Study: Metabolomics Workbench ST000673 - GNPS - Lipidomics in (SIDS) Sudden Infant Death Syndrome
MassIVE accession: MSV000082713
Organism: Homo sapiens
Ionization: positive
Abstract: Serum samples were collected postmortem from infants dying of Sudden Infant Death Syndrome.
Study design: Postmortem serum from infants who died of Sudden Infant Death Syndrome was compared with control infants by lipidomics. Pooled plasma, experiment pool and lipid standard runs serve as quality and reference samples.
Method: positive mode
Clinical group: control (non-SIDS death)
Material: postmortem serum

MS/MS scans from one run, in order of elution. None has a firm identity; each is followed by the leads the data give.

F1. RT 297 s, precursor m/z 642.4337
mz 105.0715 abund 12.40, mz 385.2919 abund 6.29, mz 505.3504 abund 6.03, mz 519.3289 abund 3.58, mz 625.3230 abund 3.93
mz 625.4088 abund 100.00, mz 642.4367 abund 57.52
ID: Tentative composition C38H60NO7+.
Structure candidates for C38H56O7 [M+NH4]+, most likely first: CCCCCCCCCCCCCCCC(=O)OCC(O)C1OC(c2ccc(C)cc2)OC2COC(c3ccc(C)cc3)OC21 (in silico), p=0.10; something else, p=0.90
Assigned peaks: 642.4367 precursor; 625.4088 C38H57O7+; 505.3504 C30H49O6+

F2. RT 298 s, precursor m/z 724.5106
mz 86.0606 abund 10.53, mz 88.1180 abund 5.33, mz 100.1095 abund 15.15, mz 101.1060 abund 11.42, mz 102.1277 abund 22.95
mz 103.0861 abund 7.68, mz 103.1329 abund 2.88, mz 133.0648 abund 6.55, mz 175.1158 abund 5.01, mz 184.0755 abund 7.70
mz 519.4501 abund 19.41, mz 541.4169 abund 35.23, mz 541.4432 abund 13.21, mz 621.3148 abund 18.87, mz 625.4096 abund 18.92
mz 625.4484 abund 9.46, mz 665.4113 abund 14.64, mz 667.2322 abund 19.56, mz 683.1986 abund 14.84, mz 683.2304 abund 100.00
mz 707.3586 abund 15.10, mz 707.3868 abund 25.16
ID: Fragments with one fitting formula: 103.0861 C4H11N2O+, 102.1277 C6H16N+, 86.0606 C4H8NO+. Formula: undetermined. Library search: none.

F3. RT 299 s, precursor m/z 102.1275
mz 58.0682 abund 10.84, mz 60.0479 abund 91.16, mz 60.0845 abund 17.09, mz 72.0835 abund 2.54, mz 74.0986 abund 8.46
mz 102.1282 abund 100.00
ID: Tentative composition C6H16N+. Some main peaks are unassigned, so the spectrum may be mixed.

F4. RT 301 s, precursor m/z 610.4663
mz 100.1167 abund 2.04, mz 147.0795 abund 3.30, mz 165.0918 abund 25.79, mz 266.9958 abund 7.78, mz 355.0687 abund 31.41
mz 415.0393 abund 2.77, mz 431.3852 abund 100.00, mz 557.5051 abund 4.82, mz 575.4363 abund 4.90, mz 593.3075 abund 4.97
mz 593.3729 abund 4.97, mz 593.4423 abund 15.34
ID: Losses from the precursor: NH3 to 593.4423. Fragments with one fitting formula: 165.0918 C10H13O2+. Formula: undetermined. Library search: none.

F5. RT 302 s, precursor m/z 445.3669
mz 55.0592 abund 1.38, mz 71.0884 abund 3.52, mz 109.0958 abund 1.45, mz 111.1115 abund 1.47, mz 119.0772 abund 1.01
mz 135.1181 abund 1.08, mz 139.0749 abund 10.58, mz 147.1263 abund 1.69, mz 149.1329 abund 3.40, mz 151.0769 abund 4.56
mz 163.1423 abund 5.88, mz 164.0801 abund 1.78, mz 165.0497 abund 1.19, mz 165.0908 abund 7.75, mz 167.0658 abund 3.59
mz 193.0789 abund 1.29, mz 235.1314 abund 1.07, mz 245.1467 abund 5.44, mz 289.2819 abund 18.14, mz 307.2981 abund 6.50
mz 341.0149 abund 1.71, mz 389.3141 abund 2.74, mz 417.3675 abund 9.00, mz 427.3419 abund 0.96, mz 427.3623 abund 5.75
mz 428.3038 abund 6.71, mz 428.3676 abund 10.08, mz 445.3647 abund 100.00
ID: Tentative composition C29H49O3+.

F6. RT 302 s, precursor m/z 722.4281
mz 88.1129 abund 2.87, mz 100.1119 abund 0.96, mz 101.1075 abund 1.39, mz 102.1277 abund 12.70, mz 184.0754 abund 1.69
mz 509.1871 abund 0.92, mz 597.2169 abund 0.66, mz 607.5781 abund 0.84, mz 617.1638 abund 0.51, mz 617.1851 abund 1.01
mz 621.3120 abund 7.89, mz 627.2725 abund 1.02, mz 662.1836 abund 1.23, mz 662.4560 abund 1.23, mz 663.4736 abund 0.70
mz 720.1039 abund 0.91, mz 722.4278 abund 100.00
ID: Fragments with one fitting formula: 102.1277 C6H16N+, 101.1075 C5H13N2+, 100.1119 C6H14N+, 88.1129 C5H14N+. Formula: undetermined. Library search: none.

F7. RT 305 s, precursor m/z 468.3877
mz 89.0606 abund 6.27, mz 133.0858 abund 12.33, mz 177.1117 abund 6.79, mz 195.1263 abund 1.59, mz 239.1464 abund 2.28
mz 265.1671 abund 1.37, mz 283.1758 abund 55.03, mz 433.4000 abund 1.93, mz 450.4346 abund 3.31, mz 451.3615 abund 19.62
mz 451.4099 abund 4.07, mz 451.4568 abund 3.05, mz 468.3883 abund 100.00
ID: Tentatively Hexaethylene glycol monododecyl ether, CCCCCCCCCCCCOCCOCCOCCOCCOCCOCCO or a related isomer (C24H50O7, [M+NH4]+).
Structure candidates for C24H50O7 [M+NH4]+, most likely first: Hexaethylene glycol monododecyl ether, CCCCCCCCCCCCOCCOCCOCCOCCOCCOCCO, p=0.28; CCCCCCCCCCC(C)OCCOCCOCCOCCOCCOCCO (in silico), p=0.04; CCCCCCCC(CCCC)OCCOCCOCCOCCOCCOCCO, p=0.03; something else, p=0.65
Assigned peaks: 468.3883 precursor; 451.3615 C24H51O7+; 283.1758 C12H27O7+

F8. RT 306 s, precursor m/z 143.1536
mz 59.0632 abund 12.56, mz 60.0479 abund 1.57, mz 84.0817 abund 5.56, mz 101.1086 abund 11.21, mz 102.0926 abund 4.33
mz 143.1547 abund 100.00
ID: Tentative composition C8H19N2+. This spectrum alone may not be enough to confirm it.

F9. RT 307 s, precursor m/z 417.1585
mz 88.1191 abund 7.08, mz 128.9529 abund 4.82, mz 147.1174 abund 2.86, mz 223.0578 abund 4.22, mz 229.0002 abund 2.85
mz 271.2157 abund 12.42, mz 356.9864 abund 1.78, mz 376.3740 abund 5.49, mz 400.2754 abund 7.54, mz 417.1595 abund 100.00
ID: Tentative composition C19H31O6P2+. This scan alone may not settle the call.

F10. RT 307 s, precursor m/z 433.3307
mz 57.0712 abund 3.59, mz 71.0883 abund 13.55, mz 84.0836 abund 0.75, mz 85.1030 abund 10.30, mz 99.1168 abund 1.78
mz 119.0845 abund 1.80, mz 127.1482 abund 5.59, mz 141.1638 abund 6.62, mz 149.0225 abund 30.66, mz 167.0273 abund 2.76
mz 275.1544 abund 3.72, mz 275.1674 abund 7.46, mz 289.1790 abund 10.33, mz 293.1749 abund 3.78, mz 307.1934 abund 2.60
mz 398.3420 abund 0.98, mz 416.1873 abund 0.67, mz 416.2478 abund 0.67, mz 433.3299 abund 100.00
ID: Tentative composition C27H45O4+. This spectrum alone may not be enough to confirm it.
Assigned peaks: 433.3299 precursor; 293.1749 C17H25O4+; 289.1790 C18H25O3+; 149.0225 C8H5O3+; 141.1638 C10H21+; 127.1482 C9H19+; 99.1168 C7H15+

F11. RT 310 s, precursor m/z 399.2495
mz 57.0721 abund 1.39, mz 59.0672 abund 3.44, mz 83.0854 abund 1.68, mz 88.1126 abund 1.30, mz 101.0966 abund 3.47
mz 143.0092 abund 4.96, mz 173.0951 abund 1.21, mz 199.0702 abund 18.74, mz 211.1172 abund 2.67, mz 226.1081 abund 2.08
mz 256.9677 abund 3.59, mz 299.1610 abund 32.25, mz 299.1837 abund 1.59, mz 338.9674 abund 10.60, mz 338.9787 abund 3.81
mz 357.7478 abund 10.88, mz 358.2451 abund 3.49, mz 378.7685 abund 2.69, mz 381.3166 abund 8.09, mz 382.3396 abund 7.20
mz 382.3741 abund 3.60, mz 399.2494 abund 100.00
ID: [M+H]+ of C18H39O7P; probably Tri(butoxyethyl)phosphate, CCCCOCCOP(=O)(OCCOCCCC)OCCOCCCC or a near isomer.

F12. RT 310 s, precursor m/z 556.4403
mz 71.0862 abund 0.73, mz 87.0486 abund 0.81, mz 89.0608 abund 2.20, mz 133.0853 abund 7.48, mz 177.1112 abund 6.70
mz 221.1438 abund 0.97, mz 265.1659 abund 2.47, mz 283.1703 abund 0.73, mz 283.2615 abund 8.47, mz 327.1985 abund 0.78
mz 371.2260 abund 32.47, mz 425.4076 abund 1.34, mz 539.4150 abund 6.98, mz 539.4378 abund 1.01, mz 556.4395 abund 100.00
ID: Tentatively Octaethylene glycol monododecyl ether, CCCCCCCCCCCCOCCOCCOCCOCCOCCOCCOCCOCCO or a related isomer (C28H58O9, [M+NH4]+).
Structure candidates for C28H58O9 [M+NH4]+, most likely first: Octaethylene glycol monododecyl ether, CCCCCCCCCCCCOCCOCCOCCOCCOCCOCCOCCOCCO, p=0.41; something else, p=0.59
Assigned peaks: 556.4395 precursor; 539.4150 C28H59O9+; 371.2260 C16H35O9+; 283.2615 C18H35O2+; 265.1659 C12H25O6+; 177.1112 C8H17O4+; 133.0853 C6H13O3+; 89.0608 C4H9O2+

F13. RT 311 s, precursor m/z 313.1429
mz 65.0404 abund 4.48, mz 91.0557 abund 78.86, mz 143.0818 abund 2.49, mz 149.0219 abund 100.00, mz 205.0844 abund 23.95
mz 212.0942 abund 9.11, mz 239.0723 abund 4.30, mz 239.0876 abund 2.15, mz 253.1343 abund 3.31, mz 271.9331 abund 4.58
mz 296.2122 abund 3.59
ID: Tentative composition C19H21O4+. This scan alone may not settle the call.

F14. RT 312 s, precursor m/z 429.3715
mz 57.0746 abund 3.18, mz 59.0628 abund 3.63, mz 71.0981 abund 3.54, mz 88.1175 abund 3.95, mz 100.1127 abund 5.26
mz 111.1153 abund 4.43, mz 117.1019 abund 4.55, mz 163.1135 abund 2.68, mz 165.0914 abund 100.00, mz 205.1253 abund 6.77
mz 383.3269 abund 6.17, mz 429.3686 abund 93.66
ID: Fragments with one fitting formula: 100.1127 C6H14N+. Formula candidates: C29H49O2+ (31% of fragment height). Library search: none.

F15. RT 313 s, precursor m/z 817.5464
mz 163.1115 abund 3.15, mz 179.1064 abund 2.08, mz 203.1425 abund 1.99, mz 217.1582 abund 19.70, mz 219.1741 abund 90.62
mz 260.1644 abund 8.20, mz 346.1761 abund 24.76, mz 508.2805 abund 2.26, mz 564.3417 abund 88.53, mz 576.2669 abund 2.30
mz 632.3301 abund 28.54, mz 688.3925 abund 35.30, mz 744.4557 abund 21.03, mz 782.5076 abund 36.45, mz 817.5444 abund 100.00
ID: C48H73N4O7+; most likely C48H69N3O7 as [M+NH4]+. No structure assigned.
Structure candidates for C48H69N3O7 [M+NH4]+, most likely first: CC(C)(C)c1cc(Cn2c(=O)n(Cc3cc(C(C)(C)C)c(O)c(C(C)(C)C)c3)c(=O)n(C(O)c3cc(C(C)(C)C)c(O)c(C(C)(C)C)c3)c2=O)cc(C(C)(C)C)c1O (in silico), p=0.12; CC(C)(C)c1cc(Cn2c(=O)n(Cc3cc(C(C)(C)C)c(O)c(C(C)(C)C)c3)c(=O)n(Cc3cc(C(C)(C)C)c(O)c(C(C)(C)CO)c3)c2=O)cc(C(C)(C)C)c1O (in silico), p=0.04; something else, p=0.84
Assigned peaks: 817.5444 precursor; 782.5076 C48H68N3O6+; 744.4557 C44H62N3O7+; 688.3925 C40H54N3O7+; 632.3301 C36H46N3O7+; 564.3417 C33H46N3O5+; 346.1761 C18H24N3O4+; 260.1644 C16H22NO2+; 219.1741 C15H23O+; 217.1582 C15H21O+

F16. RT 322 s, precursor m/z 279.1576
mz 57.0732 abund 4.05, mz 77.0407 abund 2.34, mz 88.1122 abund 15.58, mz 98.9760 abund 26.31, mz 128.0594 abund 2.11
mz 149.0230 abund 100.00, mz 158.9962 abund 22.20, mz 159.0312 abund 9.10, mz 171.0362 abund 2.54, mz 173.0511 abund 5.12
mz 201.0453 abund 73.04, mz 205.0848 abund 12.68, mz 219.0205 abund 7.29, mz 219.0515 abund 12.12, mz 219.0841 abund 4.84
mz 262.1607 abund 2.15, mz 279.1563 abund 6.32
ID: Reads as calcium adduct ion (CaC10H27N2O4+).

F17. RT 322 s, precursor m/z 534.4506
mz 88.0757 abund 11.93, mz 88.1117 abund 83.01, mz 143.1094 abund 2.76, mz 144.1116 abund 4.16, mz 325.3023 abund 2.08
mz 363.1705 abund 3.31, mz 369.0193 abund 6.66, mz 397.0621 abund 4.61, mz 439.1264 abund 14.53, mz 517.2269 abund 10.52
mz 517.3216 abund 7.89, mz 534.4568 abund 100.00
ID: Fragments with one fitting formula: 88.1117 C5H14N+, 88.0757 C4H10NO+. Formula candidates: C33H60NO4+ (37% of fragment height). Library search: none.

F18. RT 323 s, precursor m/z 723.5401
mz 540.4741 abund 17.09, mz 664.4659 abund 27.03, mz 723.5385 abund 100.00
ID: A weak lead: SM 34:2;O2, C39H77N2O6P, [M+Na]+.
Assigned peaks: 723.5385 precursor; 664.4659 C36H68NNaO6P+; 540.4741 C34H63NNaO2+

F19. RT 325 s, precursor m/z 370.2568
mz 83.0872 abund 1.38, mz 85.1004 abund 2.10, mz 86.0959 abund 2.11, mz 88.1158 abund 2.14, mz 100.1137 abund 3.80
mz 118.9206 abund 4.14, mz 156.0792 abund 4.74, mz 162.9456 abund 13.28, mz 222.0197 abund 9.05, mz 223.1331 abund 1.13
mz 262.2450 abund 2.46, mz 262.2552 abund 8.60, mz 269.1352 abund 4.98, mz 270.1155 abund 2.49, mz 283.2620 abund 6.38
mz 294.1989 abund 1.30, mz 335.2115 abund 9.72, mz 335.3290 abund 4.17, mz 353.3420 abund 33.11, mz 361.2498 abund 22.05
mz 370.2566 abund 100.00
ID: Fragments with one fitting formula: 86.0959 C5H12N+, 85.1004 C6H13+. Formula: undetermined. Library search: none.
